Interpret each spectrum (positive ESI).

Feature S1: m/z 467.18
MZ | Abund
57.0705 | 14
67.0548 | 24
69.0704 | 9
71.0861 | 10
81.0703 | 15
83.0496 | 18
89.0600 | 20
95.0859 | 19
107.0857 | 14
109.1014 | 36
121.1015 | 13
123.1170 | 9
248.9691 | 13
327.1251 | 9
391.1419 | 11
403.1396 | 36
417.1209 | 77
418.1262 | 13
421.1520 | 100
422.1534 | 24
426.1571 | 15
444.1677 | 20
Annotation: By mass alone: 123.1170 C9H15+, 109.1014 C8H13+, 107.0857 C8H11+, 95.0859 C7H11+, 89.0600 C4H9O2+, 83.0496 C5H7O+, 81.0703 C6H9+, 71.0861 C5H11+, 69.0704 C5H9+, 67.0548 C5H7+, 57.0705 C4H9+. Eluted at 7.0 min.

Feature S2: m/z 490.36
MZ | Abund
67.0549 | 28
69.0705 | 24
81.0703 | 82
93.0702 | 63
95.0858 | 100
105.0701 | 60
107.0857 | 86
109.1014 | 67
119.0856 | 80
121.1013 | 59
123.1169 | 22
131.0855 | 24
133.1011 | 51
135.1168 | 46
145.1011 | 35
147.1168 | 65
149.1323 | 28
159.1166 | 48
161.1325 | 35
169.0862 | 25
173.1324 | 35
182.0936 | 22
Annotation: Composition C30H49O5+; not identified further. The selected precursor is its M+1 isotope peak. Estimated probability 0.96. Eluted at 6.0 min.

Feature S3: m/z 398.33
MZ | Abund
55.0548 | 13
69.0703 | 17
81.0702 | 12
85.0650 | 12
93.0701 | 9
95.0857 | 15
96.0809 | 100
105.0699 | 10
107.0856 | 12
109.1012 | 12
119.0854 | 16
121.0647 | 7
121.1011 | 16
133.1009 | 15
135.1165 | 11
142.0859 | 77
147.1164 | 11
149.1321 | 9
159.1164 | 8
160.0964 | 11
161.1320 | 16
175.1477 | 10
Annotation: By mass alone: 161.1320 C12H17+, 159.1164 C12H15+, 149.1321 C11H17+, 147.1164 C11H15+, 121.0647 C8H9O+, 119.0854 C9H11+, 109.1012 C8H13+, 107.0856 C8H11+, 105.0699 C8H9+, 96.0809 C6H10N+, 95.0857 C7H11+, 93.0701 C7H9+, 85.0650 C5H9O+, 81.0702 C6H9+, 69.0703 C5H9+, 55.0548 C4H7+. Eluted at 6.6 min.

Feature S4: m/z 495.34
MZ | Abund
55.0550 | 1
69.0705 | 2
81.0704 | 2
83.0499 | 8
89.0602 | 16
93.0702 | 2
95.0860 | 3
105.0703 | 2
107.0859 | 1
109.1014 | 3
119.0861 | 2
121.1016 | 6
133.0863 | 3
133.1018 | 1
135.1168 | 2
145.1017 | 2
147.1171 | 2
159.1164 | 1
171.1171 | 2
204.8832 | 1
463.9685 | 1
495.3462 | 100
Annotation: By mass alone: 171.1171 C13H15+, 159.1164 C12H15+, 147.1171 C11H15+, 145.1017 C11H13+, 119.0861 C9H11+, 109.1014 C8H13+, 107.0859 C8H11+, 105.0703 C8H9+, 95.0860 C7H11+, 93.0702 C7H9+, 89.0602 C4H9O2+, 83.0499 C5H7O+, 81.0704 C6H9+, 69.0705 C5H9+. Eluted at 6.6 min.

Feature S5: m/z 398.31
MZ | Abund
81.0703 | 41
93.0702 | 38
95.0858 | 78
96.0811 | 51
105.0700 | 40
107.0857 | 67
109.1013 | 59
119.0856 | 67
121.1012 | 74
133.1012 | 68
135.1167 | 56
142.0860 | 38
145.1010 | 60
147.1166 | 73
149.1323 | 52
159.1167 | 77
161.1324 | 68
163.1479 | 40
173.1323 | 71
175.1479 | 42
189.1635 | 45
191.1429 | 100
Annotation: By mass alone: 173.1323 C13H17+, 163.1479 C12H19+, 161.1324 C12H17+, 159.1167 C12H15+, 149.1323 C11H17+, 147.1166 C11H15+, 145.1010 C11H13+, 119.0856 C9H11+, 109.1013 C8H13+, 107.0857 C8H11+, 105.0700 C8H9+, 96.0811 C6H10N+, 95.0858 C7H11+, 93.0702 C7H9+, 81.0703 C6H9+. Eluted at 6.7 min.

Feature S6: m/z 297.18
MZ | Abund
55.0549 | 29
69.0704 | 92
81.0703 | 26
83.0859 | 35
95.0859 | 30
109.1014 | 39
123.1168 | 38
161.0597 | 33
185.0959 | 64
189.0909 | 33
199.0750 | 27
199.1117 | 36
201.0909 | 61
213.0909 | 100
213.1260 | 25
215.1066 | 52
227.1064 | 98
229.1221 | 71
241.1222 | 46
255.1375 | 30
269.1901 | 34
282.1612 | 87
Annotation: By mass alone: 123.1168 C9H15+, 109.1014 C8H13+, 95.0859 C7H11+, 83.0859 C6H11+, 81.0703 C6H9+, 69.0704 C5H9+, 55.0549 C4H7+. Eluted at 7.0 min.

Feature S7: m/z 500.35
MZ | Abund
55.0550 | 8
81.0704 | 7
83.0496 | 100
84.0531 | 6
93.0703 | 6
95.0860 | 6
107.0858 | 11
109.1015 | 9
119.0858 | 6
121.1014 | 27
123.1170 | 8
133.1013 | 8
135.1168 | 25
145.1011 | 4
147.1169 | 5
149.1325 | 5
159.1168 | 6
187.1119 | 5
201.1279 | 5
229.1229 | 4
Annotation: By mass alone: 159.1168 C12H15+, 149.1325 C11H17+, 123.1170 C9H15+, 119.0858 C9H11+, 109.1015 C8H13+, 107.0858 C8H11+, 95.0860 C7H11+, 93.0703 C7H9+, 83.0496 C5H7O+, 81.0704 C6H9+. Eluted at 6.9 min.

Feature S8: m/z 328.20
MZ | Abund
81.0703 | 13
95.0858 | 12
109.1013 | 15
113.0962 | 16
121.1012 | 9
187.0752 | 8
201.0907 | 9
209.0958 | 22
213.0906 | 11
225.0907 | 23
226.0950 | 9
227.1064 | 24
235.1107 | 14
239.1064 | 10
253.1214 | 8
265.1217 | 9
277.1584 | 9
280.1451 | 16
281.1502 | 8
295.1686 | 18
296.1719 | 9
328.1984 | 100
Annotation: Tentative composition C21H27O3+. The selected precursor is its M+1 isotope peak. Estimated probability 0.82. Eluted at 6.9 min.

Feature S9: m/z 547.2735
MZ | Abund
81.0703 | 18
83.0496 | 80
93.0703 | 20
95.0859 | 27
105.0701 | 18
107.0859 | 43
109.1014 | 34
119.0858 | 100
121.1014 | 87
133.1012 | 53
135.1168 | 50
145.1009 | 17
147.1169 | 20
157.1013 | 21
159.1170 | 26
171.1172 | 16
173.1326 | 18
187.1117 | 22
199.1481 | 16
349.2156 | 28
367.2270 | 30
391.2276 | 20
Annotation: By mass alone: 173.1326 C13H17+, 171.1172 C13H15+, 159.1170 C12H15+, 157.1013 C12H13+, 147.1169 C11H15+, 145.1009 C11H13+, 119.0858 C9H11+, 109.1014 C8H13+, 107.0859 C8H11+, 105.0701 C8H9+, 95.0859 C7H11+, 93.0703 C7H9+, 83.0496 C5H7O+, 81.0703 C6H9+. Eluted at 7.1 min.

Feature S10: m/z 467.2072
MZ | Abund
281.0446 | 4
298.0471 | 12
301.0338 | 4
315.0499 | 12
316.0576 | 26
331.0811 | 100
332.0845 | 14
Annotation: Unknown. Eluted at 7.2 min.

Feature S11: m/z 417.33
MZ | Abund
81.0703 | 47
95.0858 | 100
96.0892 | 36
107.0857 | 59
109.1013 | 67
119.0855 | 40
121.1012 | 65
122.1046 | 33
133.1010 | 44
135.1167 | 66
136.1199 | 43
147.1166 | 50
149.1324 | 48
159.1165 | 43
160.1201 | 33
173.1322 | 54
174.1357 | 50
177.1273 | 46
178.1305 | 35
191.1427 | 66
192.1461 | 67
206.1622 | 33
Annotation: By mass alone: 173.1322 C13H17+, 159.1165 C12H15+, 149.1324 C11H17+, 147.1166 C11H15+, 119.0855 C9H11+, 109.1013 C8H13+, 107.0857 C8H11+, 95.0858 C7H11+, 81.0703 C6H9+. Eluted at 6.7 min.

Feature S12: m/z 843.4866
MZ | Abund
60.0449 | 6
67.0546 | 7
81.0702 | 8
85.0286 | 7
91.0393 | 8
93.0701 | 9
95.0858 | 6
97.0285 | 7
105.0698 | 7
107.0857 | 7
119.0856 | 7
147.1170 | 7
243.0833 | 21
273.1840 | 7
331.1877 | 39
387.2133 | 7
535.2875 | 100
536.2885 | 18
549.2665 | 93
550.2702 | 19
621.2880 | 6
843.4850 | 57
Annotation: By mass alone: 147.1170 C11H15+, 119.0856 C9H11+, 107.0857 C8H11+, 105.0698 C8H9+, 97.0285 C5H5O2+, 95.0858 C7H11+, 93.0701 C7H9+, 91.0393 C3H7O3+, 85.0286 C4H5O2+, 81.0702 C6H9+, 67.0546 C5H7+, 60.0449 C2H6NO+. Eluted at 5.8 min.

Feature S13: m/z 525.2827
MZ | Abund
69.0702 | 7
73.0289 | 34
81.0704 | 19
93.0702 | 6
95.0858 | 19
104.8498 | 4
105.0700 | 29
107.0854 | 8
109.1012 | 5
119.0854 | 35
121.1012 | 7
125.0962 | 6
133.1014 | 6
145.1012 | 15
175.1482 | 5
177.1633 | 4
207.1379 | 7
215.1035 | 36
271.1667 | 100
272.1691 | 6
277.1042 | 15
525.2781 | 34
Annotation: By mass alone: 145.1012 C11H13+, 125.0962 C8H13O+, 119.0854 C9H11+, 107.0854 C8H11+, 105.0700 C8H9+, 95.0858 C7H11+, 93.0702 C7H9+, 81.0704 C6H9+, 73.0289 C3H5O2+, 69.0702 C5H9+. Eluted at 6.2 min.

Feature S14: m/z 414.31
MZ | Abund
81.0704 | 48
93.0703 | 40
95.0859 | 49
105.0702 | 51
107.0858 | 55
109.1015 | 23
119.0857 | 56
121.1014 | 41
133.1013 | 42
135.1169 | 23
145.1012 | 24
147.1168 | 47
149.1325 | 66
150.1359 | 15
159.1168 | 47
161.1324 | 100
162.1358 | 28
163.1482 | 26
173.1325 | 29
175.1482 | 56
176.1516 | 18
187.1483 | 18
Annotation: Tentative composition C27H41O3+. The selected precursor is its M+1 isotope peak. Estimated probability 0.89. Eluted at 5.9 min.

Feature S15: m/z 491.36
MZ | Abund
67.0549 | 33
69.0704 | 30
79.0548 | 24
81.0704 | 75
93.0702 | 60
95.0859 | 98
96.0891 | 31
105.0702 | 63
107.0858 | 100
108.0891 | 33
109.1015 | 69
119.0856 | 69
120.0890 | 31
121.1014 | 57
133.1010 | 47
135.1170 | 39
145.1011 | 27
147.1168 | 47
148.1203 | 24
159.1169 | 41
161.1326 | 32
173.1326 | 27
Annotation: By mass alone: 173.1326 C13H17+, 161.1326 C12H17+, 159.1169 C12H15+, 147.1168 C11H15+, 145.1011 C11H13+, 119.0856 C9H11+, 109.1015 C8H13+, 107.0858 C8H11+, 105.0702 C8H9+, 95.0859 C7H11+, 93.0702 C7H9+, 81.0704 C6H9+, 79.0548 C6H7+, 69.0704 C5H9+, 67.0549 C5H7+. Eluted at 5.9 min.

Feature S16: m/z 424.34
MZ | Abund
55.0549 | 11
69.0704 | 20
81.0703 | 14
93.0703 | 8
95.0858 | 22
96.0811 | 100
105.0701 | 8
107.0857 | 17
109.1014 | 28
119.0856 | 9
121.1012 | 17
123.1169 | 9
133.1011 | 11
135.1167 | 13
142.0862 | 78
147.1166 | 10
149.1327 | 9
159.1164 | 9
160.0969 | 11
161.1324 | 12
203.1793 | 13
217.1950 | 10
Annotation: By mass alone: 161.1324 C12H17+, 160.0969 C7H14NO3+, 159.1164 C12H15+, 149.1327 C11H17+, 147.1166 C11H15+, 142.0862 C7H12NO2+, 123.1169 C9H15+, 119.0856 C9H11+, 109.1014 C8H13+, 107.0857 C8H11+, 105.0701 C8H9+, 96.0811 C6H10N+, 95.0858 C7H11+, 93.0703 C7H9+, 81.0703 C6H9+, 69.0704 C5H9+, 55.0549 C4H7+. Eluted at 6.7 min.

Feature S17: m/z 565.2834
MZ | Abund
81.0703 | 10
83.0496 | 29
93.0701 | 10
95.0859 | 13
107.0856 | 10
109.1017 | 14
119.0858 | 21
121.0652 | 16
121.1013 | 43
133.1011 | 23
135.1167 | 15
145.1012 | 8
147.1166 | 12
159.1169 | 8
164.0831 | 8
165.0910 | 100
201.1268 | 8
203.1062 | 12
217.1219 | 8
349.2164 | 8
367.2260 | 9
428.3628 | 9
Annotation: By mass alone: 159.1169 C12H15+, 147.1166 C11H15+, 145.1012 C11H13+, 121.0652 C8H9O+, 119.0858 C9H11+, 109.1017 C8H13+, 107.0856 C8H11+, 95.0859 C7H11+, 93.0701 C7H9+, 83.0496 C5H7O+, 81.0703 C6H9+. Eluted at 7.2 min.

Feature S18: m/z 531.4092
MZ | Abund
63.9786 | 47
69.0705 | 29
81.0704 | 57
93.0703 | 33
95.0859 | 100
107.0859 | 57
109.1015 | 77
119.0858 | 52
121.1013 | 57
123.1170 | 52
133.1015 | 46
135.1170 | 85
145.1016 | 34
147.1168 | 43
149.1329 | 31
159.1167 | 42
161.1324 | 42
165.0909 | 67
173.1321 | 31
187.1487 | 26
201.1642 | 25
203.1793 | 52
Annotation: By mass alone: 173.1321 C13H17+, 161.1324 C12H17+, 159.1167 C12H15+, 149.1329 C11H17+, 147.1168 C11H15+, 145.1016 C11H13+, 123.1170 C9H15+, 119.0858 C9H11+, 109.1015 C8H13+, 107.0859 C8H11+, 95.0859 C7H11+, 93.0703 C7H9+, 81.0704 C6H9+, 69.0705 C5H9+. Eluted at 7.1 min.

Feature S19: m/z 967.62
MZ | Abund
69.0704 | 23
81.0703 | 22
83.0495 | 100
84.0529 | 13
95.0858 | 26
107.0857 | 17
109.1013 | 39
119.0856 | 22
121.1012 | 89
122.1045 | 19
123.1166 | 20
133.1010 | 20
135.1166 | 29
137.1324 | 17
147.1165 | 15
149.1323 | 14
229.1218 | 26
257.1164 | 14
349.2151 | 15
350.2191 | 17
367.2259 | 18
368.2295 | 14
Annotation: By mass alone: 149.1323 C11H17+, 147.1165 C11H15+, 137.1324 C10H17+, 123.1166 C9H15+, 119.0856 C9H11+, 109.1013 C8H13+, 107.0857 C8H11+, 95.0858 C7H11+, 83.0495 C5H7O+, 81.0703 C6H9+, 69.0704 C5H9+. Eluted at 5.8 min.

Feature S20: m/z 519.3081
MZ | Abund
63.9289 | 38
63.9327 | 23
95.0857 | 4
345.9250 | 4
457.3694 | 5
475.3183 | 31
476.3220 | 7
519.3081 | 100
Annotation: By mass alone: 95.0857 C7H11+. Eluted at 6.6 min.

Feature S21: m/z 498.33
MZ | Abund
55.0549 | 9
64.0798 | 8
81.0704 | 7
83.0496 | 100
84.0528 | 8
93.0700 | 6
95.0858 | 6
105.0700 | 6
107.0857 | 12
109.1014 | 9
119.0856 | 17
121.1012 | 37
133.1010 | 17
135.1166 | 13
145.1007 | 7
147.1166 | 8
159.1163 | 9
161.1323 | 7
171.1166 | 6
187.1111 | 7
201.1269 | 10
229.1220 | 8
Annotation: By mass alone: 171.1166 C13H15+, 161.1323 C12H17+, 159.1163 C12H15+, 147.1166 C11H15+, 145.1007 C11H13+, 119.0856 C9H11+, 109.1014 C8H13+, 107.0857 C8H11+, 105.0700 C8H9+, 95.0858 C7H11+, 93.0700 C7H9+, 83.0496 C5H7O+, 81.0704 C6H9+, 55.0549 C4H7+. Eluted at 6.6 min.

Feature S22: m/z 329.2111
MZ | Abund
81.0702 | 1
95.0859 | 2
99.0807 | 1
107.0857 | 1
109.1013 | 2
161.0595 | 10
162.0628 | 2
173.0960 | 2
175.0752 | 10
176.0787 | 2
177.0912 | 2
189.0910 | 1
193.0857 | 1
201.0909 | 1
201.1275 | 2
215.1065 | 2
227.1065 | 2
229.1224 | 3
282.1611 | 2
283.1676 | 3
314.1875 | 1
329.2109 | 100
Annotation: By mass alone: 109.1013 C8H13+, 107.0857 C8H11+, 99.0807 C6H11O+, 95.0859 C7H11+, 81.0702 C6H9+. Eluted at 7.0 min.

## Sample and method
Source: Euphorbiaceae
MS platform: Q-Exactive Plus
Preparation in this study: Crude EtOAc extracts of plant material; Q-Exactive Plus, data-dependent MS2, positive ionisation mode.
Method: Q-Exactive Plus, ddMS2, positive mode
Extract: ethyl acetate
Setting: New Caledonia
Material: plant crude extract
Data set: New Caledonian Euphorbiaceae part1
Tags: euphorbiaceae, new-caledonia
